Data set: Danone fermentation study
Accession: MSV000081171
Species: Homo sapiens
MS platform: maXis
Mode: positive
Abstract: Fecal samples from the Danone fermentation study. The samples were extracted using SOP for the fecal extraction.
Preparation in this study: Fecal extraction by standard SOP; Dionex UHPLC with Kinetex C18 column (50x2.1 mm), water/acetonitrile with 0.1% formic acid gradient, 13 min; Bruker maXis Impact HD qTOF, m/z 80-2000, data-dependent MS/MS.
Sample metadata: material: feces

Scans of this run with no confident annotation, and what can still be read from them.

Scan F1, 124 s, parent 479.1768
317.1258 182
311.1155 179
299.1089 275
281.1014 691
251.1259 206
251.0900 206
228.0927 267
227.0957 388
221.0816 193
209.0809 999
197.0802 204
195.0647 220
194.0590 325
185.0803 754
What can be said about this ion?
Likely Kelampayoside A, COc1cc(OC2OC(COC3OCC(O)(CO)C3O)C(O)C(O)C2O)cc(OC)c1OC or a close isomer (C20H30O13, [M+H]+). Likely class: Organooxygen compounds. Estimated probability 0.85.
Structure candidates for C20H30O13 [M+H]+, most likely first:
Kelampayoside A, COc1cc(OC2OC(COC3OCC(O)(CO)C3O)C(O)C(O)C2O)cc(OC)c1OC 23%
COc1cc(OC2OC(COC3OCC(O)C(O)C3O)C(O)C(O)C2O)cc(OC)c1OC 3%
other 74%

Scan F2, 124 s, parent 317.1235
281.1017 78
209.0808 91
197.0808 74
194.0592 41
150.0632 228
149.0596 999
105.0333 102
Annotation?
Main product ions: 149.0596 C9H9O2+, 105.0333 C7H5O+. Ion formula probably C14H21O8+. May be an in-source fragment. Estimated probability 0.84.

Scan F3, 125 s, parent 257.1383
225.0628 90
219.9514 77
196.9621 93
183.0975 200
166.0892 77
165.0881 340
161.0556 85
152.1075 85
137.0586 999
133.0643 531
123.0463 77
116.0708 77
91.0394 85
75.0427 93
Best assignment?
Main product ions: 137.0586 C8H9O2+, 133.0643 C9H9O+. Likely formula C13H20O5 ([M+H]+, ion C13H21O5+). Estimated probability 0.74.

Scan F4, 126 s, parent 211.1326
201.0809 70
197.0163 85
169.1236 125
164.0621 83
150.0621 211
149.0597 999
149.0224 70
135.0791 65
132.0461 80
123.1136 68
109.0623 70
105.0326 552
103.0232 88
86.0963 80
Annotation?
Assigned ions: 149.0597 C9H9O2+, 135.0791 C9H11O+, 105.0326 C7H5O+. Ion formula probably C12H19O3+. Estimated probability 0.83.
Structure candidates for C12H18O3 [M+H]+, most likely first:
1-(3,4-dimethoxy-2-methylphenyl)propan-2-ol, COc1ccc(CC(C)O)c(C)c1OC 10%
C=C1C(O)CC2C(OC(C)=O)C1C2(C)C 3%
other 87%

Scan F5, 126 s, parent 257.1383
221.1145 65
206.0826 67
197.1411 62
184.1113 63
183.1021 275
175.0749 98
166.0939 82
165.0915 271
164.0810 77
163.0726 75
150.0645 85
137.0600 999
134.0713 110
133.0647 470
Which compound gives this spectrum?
Fragments: 137.0600 C8H9O2+, 133.0647 C9H9O+. Likely formula C13H20O5 ([M+H]+, ion C13H21O5+). Estimated probability 0.75.

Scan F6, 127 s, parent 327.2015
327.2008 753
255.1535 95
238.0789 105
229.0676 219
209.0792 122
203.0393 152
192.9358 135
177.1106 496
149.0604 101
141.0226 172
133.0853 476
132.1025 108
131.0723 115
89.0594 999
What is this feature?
[M+H]+ of C14H30O8; best candidate, uncertain: heptaethylene glycol, OCCOCCOCCOCCOCCOCCOCCO. Likely class: Organooxygen compounds. Estimated probability 0.58.
Structure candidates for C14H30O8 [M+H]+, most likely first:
heptaethylene glycol, OCCOCCOCCOCCOCCOCCOCCO 58%
other 42%

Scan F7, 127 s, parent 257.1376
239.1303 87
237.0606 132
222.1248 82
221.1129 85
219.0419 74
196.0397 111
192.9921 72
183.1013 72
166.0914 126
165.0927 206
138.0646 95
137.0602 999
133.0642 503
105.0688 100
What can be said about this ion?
Main product ions: 183.1013 C10H15O3+, 133.0642 C9H9O+, 105.0688 C8H9+. Ion formula probably C13H21O5+.

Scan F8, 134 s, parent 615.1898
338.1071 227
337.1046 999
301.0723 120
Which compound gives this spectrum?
Unassigned.

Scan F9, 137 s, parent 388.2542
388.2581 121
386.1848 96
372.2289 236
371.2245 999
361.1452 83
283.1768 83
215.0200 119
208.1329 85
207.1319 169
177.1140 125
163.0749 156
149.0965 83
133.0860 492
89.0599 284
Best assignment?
[M+NH4]+ of C16H34O9, probably Octaethylene glycol, OCCOCCOCCOCCOCCOCCOCCOCCO. Estimated probability 0.83.
Structure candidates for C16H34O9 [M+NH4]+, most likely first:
Octaethylene glycol, OCCOCCOCCOCCOCCOCCOCCOCCO 83%
other 17%

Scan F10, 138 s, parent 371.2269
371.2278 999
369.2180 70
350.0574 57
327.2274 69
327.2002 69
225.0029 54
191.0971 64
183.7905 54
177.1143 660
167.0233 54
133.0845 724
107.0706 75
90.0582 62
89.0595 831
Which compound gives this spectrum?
Assigned ions: 133.0845 C6H13O3+, 89.0595 C4H9O2+. Ion formula probably C16H35O9+. Estimated probability 0.82.

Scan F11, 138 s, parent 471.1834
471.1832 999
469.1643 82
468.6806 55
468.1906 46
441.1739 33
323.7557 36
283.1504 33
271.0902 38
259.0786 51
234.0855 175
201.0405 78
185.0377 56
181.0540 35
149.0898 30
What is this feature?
Ion formula probably C20H32NaO11+. This spectrum alone may not be enough to confirm it.

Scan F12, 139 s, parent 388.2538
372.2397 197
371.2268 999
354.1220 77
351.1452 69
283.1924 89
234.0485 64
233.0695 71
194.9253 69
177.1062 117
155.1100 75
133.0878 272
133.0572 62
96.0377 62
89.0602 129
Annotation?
Losses from the precursor: NH3 to 371.2268. Ion formula probably C16H38NO9+. A better scan would help confirm this. Estimated probability 0.73.

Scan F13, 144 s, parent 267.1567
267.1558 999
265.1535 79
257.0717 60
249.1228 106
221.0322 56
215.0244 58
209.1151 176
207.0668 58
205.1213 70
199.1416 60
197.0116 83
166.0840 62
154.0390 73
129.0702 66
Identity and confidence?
Ion formula probably C13H24NaO4+. A better scan would help confirm this.

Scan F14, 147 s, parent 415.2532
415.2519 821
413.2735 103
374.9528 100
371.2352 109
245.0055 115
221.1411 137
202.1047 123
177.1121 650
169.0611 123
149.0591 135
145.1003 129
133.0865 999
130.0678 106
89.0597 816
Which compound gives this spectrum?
Fragment formulas: 177.1121 C8H17O4+, 149.0591 C9H9O2+, 145.1003 C11H13+, 89.0597 C4H9O2+. Composition C18H39O10+; not identified further.

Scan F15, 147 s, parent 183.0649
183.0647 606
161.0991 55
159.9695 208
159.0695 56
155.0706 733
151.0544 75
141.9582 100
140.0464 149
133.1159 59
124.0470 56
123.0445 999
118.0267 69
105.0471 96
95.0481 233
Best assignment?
Losses from the precursor: CO to 155.0706, C2H4O2 to 123.0445. [M+H]+ of C9H10O4; best candidate, uncertain: Syringaldehyde, COc1cc(C=O)cc(OC)c1O. Likely class: Phenols. A better scan would help confirm this. Estimated probability 0.66.
Structure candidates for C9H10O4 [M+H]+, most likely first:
Syringaldehyde, COc1cc(C=O)cc(OC)c1O 66%
other 34%
